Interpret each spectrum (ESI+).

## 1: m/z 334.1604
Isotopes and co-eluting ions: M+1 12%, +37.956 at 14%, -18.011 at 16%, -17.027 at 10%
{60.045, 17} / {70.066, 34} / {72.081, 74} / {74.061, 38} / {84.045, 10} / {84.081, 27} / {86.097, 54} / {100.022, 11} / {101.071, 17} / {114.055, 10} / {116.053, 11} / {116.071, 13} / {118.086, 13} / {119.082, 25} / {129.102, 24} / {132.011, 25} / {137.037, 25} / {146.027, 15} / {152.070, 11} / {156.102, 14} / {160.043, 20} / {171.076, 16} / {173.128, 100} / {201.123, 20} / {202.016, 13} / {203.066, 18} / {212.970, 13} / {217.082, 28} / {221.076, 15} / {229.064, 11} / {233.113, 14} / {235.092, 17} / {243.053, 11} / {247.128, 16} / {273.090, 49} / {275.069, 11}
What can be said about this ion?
Ion formula probably C13H24N3O7+. Confidence 0.58. Observed at 503 s. CE 30.
Candidates for C13H23N3O7 [M+H]+, with the chance of each: 0.11 Ser-Leu-Asp, CC(C)CC(NC(=O)C(N)CO)C(=O)NC(CC(=O)O)C(=O)O; 0.05 Thr-Asp-Val, CC(C)C(NC(=O)C(CC(=O)O)NC(=O)C(N)C(C)O)C(=O)O; 0.04 Thr-Val-Asp, CC(C)C(NC(=O)C(N)C(C)O)C(=O)NC(CC(=O)O)C(=O)O; 0.03 Val-Ser-Glu, CC(C)C(N)C(=O)NC(CO)C(=O)NC(CCC(=O)O)C(=O)O; 0.77 none of these
Peaks: 60.045: C2H6NO+; 70.066: C4H8N+; 72.081: C4H10N+; 74.061: C3H8NO+; 84.045: C4H6NO+; 84.081: C5H10N+; 86.097: C5H12N+; 101.071: C4H9N2O+; 114.055: C5H8NO2+; 116.071: C5H10NO2+; 118.086: C5H12NO2+; 119.082: C4H11N2O2+; 129.102: C6H13N2O+; 152.070: C8H10NO2+ (C5H14N2O5 lost); 156.102: C8H14NO2+ (C5H10N2O5 lost); 171.076: C7H11N2O3+ (C6H13NO4 lost); 173.128: C8H17N2O2+ (C5H7NO5 lost); 201.123: C9H17N2O3+ (C4H7NO4 lost); 203.066: C7H11N2O5+ (C6H13NO2 lost); 217.082: C8H13N2O5+ (C5H11NO2 lost); 221.076: C7H13N2O6+ (C6H11NO lost); 233.113: C9H17N2O5+ (C4H7NO2 lost); 235.092: C8H15N2O6+ (C5H9NO lost); 247.128: C10H19N2O5+ (C3H5NO2 lost)

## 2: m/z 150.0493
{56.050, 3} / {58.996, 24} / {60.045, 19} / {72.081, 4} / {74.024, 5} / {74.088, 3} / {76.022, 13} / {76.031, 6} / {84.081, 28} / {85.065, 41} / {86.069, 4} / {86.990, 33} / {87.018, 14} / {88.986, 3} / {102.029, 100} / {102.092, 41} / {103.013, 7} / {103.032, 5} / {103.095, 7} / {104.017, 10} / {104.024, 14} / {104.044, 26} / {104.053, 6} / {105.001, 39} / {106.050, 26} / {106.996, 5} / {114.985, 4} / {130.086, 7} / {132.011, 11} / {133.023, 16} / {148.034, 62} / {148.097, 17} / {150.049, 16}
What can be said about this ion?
Precursor loses NH3 to 133.023, CH2O2 to 104.044. Low-mass fragments fit 106.050 C3H8NO3+. Observed at 503 s. CE 30.

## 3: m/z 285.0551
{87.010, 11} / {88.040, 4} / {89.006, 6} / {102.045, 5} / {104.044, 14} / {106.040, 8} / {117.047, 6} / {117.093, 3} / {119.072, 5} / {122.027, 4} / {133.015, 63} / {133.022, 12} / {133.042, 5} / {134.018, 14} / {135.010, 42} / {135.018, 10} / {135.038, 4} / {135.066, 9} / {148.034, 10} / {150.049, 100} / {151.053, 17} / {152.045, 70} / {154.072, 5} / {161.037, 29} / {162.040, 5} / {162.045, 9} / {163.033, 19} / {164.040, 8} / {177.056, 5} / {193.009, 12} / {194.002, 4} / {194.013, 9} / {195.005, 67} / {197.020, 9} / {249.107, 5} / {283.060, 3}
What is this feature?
Low-mass fragments fit 106.040 C5H4N3+. The spectrum may be mixed. Observed at 504 s. CE 30.

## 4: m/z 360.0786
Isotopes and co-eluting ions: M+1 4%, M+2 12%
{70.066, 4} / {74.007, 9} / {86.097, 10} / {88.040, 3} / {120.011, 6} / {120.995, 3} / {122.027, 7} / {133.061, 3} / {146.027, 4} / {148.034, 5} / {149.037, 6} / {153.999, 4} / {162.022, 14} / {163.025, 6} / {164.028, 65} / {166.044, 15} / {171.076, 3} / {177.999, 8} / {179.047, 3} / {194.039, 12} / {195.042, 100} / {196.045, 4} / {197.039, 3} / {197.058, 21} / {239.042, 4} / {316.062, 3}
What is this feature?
Low-mass fragments fit 86.097 C5H12N+. Observed at 505 s. CE 30.

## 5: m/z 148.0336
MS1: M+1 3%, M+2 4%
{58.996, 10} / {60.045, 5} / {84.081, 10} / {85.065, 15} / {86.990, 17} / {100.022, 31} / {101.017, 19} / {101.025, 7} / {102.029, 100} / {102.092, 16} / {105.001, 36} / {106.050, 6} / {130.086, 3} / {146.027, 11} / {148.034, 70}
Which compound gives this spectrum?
Ion formula C5H8NO2S+; adduct and structure open. The selected precursor is its M+2 isotope peak. Observed at 506 s. CE 30.

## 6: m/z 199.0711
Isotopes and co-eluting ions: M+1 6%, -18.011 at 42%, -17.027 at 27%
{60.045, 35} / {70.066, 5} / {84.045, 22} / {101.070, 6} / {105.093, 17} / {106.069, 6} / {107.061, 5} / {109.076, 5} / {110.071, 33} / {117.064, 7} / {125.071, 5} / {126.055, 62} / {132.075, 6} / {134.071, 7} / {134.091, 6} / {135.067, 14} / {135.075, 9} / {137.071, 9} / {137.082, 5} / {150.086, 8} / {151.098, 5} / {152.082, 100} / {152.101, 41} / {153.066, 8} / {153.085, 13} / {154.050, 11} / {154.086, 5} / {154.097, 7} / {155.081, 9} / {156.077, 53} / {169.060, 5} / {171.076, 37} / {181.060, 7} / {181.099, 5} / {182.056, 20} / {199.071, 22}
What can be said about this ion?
Ion formula C8H11N2O4+; adduct and structure open. Observed at 506 s. CE 30.

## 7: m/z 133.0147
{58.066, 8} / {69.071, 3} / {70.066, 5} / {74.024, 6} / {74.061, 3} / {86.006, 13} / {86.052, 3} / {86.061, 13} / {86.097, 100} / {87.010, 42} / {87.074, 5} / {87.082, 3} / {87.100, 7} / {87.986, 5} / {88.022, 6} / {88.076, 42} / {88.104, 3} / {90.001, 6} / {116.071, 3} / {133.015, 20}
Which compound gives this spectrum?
Precursor loses CH2O2 to 87.010. Observed at 508 s. CE 30.

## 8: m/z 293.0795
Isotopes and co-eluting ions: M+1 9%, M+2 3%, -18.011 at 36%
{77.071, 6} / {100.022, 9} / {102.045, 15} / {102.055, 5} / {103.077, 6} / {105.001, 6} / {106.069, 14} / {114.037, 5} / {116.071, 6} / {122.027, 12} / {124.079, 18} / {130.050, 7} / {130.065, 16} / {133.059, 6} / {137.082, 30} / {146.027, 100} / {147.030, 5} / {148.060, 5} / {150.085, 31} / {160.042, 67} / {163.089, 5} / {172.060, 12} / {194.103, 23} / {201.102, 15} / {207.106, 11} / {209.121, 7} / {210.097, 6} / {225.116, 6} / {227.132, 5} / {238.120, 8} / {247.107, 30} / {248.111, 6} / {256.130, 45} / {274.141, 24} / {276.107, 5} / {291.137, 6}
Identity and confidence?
C10H17N2O6S+; most likely C10H16N2O6S as [M+H]+. No structure assigned. Class: Carboxylic acids and derivatives. This scan alone may not settle the call. Confidence 0.88. Observed at 509 s. CE 30.
Peaks: 77.071: C2H9N2O+; 100.022: C4H6NS+ (C6H11NO6 lost); 102.055: C4H8NO2+ (C6H9NO4S lost); 105.001: C3H5O2S+ (C7H12N2O4 lost); 106.069: C4H12NS+ (C6H5NO6 lost); 114.037: C5H8NS+ (C5H9NO6 lost); 116.071: C5H10NO2+ (C5H7NO4S lost); 122.027: C3H8NO2S+ (C7H9NO4 lost); 130.050: C5H8NO3+ (C5H9NO3S lost); 130.065: C9H8N+ (CH9NO6S lost); 146.027: C5H8NO2S+ (C5H9NO4 lost); 148.060: C5H10NO4+ (C5H7NO2S lost); 160.042: C6H10NO2S+ (C4H7NO4 lost); 172.060: C7H10NO4+ (C3H7NO2S lost); 194.103: C7H16NO5+ (C3HNOS lost)

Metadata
Species: Mus musculus gut microbiota
MS platform: Thermo Q Exactive Orbitrap
Sample metadata: treatment: 13C-inulin; dose: 4 g/L; time: 24 h; material: culture medium of fecal microbiota; method: HILIC positive mode; chromatography: HILIC; SeQuant ZIC-HILIC (150 x 2.1mm, 5um)
Title: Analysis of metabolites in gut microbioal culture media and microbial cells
